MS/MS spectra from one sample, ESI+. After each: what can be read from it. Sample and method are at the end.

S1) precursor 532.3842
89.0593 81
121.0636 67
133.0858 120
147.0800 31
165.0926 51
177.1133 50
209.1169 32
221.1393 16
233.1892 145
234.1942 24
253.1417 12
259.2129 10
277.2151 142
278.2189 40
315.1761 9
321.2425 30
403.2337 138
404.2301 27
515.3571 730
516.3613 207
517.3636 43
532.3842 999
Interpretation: Neutral losses: NH3 to 515.3571. Likely CC(C)(C)CC(C)(C)c1ccc(OCCOCCOCCOCCOCCOCCOCCO)cc1 (C28H50O8, [M+NH4]+). (p = 0.76). Observed at 722 s.
Ranked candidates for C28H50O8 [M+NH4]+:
  76% CC(C)(C)CC(C)(C)c1ccc(OCCOCCOCCOCCOCCOCCOCCO)cc1
  4% CCCCCC(C)(C)c1ccc(OCCOCCOCCOCCOCCOCCOCCO)cc1
  20% not listed

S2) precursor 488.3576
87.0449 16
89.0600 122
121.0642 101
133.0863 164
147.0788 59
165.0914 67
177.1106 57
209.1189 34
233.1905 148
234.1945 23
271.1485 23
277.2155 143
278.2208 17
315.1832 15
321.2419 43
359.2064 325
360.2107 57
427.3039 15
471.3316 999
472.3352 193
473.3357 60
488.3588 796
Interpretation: Neutral losses: NH3 to 471.3316. Likely CC(C)(C)CC(C)(C)c1ccc(OCCOCCOCCOCCOCCOCCO)cc1 (C26H46O7, [M+NH4]+). (p = 0.77). Observed at 722 s.
Ranked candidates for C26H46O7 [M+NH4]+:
  77% CC(C)(C)CC(C)(C)c1ccc(OCCOCCOCCOCCOCCOCCO)cc1
  23% not listed

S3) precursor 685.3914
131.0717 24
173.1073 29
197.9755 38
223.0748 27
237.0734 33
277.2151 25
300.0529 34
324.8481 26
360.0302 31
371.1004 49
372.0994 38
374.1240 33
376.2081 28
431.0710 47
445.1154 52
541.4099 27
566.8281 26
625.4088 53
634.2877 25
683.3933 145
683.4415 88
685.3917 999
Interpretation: Best ion formula, uncertain: C37H58NaO10+. A better scan would help confirm this. Observed at 722 s.

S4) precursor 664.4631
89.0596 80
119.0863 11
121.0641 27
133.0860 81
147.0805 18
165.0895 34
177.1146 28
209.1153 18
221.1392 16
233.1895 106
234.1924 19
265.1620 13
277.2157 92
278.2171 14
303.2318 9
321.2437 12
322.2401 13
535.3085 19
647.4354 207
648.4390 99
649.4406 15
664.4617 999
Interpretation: Neutral losses: NH3 to 647.4354. Tentatively Oxtoxynol-10, CC(C)(C)CC(C)(C)c1ccc(OCCOCCOCCOCCOCCOCCOCCOCCOCCOCCO)cc1 (C34H62O11, [M+NH4]+). (p = 0.60). Observed at 721 s.
Ranked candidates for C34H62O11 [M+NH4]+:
  60% Oxtoxynol-10, CC(C)(C)CC(C)(C)c1ccc(OCCOCCOCCOCCOCCOCCOCCOCCOCCOCCO)cc1
  10% CCCCCCCCc1ccc(OCCOCCOCCOCCOCCOCCOCCOCCOCCOCCO)cc1
  4% CCCCCC(C)(C)c1ccc(OCCOCCOCCOCCOCCOCCOCCOCCOCCOCCO)cc1
  26% not listed

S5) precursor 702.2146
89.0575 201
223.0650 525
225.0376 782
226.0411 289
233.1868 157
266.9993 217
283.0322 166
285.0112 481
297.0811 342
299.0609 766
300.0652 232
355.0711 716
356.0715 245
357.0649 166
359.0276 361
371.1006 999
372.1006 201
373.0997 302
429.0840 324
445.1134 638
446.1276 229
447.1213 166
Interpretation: Reads as siloxane background ion. (p = 0.95). Observed at 722 s.

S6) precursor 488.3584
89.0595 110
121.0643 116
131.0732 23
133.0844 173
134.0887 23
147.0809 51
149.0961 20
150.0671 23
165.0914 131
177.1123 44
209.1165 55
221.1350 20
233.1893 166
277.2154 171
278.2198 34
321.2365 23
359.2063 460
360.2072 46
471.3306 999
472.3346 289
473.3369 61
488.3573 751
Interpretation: Neutral losses: NH3 to 471.3306. Likely CC(C)(C)CC(C)(C)c1ccc(OCCOCCOCCOCCOCCOCCO)cc1 (C26H46O7, [M+NH4]+). (p = 0.76). Observed at 723 s.
Ranked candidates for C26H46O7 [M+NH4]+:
  76% CC(C)(C)CC(C)(C)c1ccc(OCCOCCOCCOCCOCCOCCO)cc1
  24% not listed

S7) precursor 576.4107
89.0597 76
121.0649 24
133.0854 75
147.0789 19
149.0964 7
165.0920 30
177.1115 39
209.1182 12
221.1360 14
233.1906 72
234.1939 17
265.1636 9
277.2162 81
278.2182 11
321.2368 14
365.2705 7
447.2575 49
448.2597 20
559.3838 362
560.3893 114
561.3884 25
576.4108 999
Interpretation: Neutral losses: NH3 to 559.3838. Likely Anapoe-X-114, CC(C)(C)CC(C)(C)c1ccc(OCCOCCOCCOCCOCCOCCOCCOCCO)cc1 (C30H54O9, [M+NH4]+). Class: Benzene and substituted derivatives. (p = 0.75). Observed at 720 s.
Ranked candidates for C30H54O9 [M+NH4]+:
  75% Anapoe-X-114, CC(C)(C)CC(C)(C)c1ccc(OCCOCCOCCOCCOCCOCCOCCOCCO)cc1
  4% CCCCCCCCc1ccc(OCCOCCOCCOCCOCCOCCOCCOCCO)cc1
  21% not listed

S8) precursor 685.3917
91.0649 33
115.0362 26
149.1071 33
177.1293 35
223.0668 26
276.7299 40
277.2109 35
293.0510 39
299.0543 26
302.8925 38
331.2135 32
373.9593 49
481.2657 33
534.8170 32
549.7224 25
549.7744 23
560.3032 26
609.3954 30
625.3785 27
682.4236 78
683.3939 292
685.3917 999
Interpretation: Best ion formula, uncertain: C37H58NaO10+. A better scan would help confirm this. Observed at 720 s.

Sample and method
Organism: Citrus sinensis
Instrument: maXis 4G
Material: leaf
Extract: ethanol (100%)
Data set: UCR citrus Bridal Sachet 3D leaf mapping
Keywords: citrus, orange, HLB, greening, leaf
